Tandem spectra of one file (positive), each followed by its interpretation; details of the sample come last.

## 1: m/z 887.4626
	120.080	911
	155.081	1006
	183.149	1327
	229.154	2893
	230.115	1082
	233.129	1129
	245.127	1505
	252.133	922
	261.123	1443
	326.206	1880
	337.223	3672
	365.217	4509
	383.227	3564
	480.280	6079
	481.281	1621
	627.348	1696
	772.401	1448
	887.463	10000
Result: Ion C46H63N8O10+, likely [M+H]+ of C46H62N8O10; structure open. tR 242 s.
Assigned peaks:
887.463 precursor
233.129 C13H17N2O2+
183.149 C10H19N2O+
120.080 C8H10N+
Candidates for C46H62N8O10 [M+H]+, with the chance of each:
CCC(C)C(NC(=O)C1CCCN1C(=O)CNC(=O)C1CCCN1C(=O)C(Cc1ccccc1)NC(=O)C1CCCN1C(=O)C(N)Cc1ccc(O)cc1)C(=O)N1CCCC1C(=O)O, p=0.38
CC(C)CC(NC(=O)C1CCCN1C(=O)CNC(=O)C1CCCN1C(=O)C(Cc1ccccc1)NC(=O)C1CCCN1C(=O)C(N)Cc1ccc(O)cc1)C(=O)N1CCCC1C(=O)O (in silico), p=0.03
other, p=0.59

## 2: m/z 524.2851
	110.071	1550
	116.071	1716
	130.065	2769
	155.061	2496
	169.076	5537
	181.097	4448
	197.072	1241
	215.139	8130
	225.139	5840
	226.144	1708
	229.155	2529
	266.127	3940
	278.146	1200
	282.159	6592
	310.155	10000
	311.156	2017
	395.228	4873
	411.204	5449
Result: By mass alone: 116.071 C5H10NO2+. No formula scored well. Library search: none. tR 244 s.

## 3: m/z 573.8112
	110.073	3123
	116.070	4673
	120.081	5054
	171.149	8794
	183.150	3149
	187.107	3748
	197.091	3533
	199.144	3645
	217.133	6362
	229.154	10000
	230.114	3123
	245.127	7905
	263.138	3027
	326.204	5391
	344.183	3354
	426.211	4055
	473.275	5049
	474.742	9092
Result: By mass alone: 116.070 C5H10NO2+. No formula scored well. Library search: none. tR 246 s.

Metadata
Source given for the study: environmental samples
Mass spectrometer: maXis
Study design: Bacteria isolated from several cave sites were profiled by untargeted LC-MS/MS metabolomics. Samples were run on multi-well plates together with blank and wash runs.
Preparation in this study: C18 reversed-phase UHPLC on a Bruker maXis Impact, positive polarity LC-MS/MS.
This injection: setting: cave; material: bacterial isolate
Project: Cave Bacteria Metabolic Profiling
